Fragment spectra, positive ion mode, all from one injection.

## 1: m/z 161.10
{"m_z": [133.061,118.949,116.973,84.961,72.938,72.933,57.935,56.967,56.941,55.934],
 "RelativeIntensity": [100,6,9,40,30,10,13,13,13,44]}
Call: Reads as inorganic or metal-containing ion. A better scan would help confirm this. Estimated probability 0.78. Observed at 5.4 min.

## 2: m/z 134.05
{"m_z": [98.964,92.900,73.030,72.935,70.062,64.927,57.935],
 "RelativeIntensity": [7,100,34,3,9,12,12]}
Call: Reads as inorganic or metal-containing ion. Estimated probability 0.80. Observed at 5.4 min.

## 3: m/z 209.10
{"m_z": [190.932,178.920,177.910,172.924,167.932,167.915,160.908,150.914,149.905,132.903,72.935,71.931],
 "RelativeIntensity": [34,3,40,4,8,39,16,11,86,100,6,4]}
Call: Reads as inorganic or metal-containing ion. Estimated probability 0.80. Observed at 5.4 min.

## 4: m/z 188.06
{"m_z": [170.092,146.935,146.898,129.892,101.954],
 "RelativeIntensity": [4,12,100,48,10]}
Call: Reads as inorganic or metal-containing ion. A better scan would help confirm this. Estimated probability 0.78. Observed at 5.4 min.

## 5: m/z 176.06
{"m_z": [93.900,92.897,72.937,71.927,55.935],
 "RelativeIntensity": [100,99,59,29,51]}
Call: Reads as inorganic or metal-containing ion. A better scan would help confirm this. Estimated probability 0.78. Observed at 5.4 min.

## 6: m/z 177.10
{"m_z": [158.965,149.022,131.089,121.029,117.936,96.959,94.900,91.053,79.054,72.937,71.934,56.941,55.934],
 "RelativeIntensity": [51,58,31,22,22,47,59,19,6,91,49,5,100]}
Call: Reads as inorganic or metal-containing ion. A better scan would help confirm this. Estimated probability 0.78. Observed at 5.4 min.

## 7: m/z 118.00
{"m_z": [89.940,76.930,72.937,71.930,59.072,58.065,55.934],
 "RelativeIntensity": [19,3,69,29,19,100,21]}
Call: Reads as inorganic or metal-containing ion. Estimated probability 0.80. Observed at 5.4 min.

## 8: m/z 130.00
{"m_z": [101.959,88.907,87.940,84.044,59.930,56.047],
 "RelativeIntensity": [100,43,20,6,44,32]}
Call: Reads as inorganic or metal-containing ion. Estimated probability 0.80. Observed at 5.4 min.

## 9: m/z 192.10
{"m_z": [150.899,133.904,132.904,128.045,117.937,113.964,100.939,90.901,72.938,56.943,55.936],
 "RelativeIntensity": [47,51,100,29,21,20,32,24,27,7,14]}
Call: Reads as inorganic or metal-containing ion. A better scan would help confirm this. Estimated probability 0.78. Observed at 5.4 min.

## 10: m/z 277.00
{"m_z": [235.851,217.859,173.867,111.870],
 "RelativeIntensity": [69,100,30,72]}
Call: Reads as inorganic or metal-containing ion. A better scan would help confirm this. Estimated probability 0.78. Observed at 5.4 min.

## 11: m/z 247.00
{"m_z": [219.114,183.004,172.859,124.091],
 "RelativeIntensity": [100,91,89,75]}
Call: Reads as inorganic or metal-containing ion. A better scan would help confirm this. Estimated probability 0.78. Observed at 5.4 min.

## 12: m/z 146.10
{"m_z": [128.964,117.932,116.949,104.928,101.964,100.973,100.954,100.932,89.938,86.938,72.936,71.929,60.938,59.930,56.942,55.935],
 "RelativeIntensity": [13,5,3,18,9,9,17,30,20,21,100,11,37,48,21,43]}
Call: Reads as inorganic or metal-containing ion. Estimated probability 0.80. Observed at 5.4 min.

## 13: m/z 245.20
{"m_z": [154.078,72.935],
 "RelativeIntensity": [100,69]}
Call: Reads as inorganic or metal-containing ion. A better scan would help confirm this. Estimated probability 0.78. Observed at 5.4 min.

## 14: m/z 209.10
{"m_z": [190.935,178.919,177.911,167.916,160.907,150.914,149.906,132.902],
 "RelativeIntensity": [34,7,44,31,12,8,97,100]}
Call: Reads as inorganic or metal-containing ion. Estimated probability 0.80. Observed at 5.4 min.

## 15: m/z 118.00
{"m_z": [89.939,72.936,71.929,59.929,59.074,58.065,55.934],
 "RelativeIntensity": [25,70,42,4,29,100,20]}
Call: Reads as inorganic or metal-containing ion. Estimated probability 0.80. Observed at 5.4 min.

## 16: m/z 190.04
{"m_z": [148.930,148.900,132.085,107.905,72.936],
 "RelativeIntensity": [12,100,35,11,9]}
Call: Reads as inorganic or metal-containing ion. A better scan would help confirm this. Estimated probability 0.78. Observed at 5.4 min.

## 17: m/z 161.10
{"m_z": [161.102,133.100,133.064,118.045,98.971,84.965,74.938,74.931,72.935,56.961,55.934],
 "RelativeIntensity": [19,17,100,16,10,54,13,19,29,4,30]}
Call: Reads as inorganic or metal-containing ion. A better scan would help confirm this. Estimated probability 0.78. Observed at 5.4 min.

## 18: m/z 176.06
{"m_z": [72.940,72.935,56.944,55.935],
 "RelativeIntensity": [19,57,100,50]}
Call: Reads as inorganic or metal-containing ion. A better scan would help confirm this. Estimated probability 0.78. Observed at 5.4 min.

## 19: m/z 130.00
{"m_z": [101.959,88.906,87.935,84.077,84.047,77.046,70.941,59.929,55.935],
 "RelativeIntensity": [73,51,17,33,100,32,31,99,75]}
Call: Reads as inorganic or metal-containing ion. Estimated probability 0.80. Observed at 5.4 min.

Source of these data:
Instrument: ABI Sciex 5600 TripleTOF
Sample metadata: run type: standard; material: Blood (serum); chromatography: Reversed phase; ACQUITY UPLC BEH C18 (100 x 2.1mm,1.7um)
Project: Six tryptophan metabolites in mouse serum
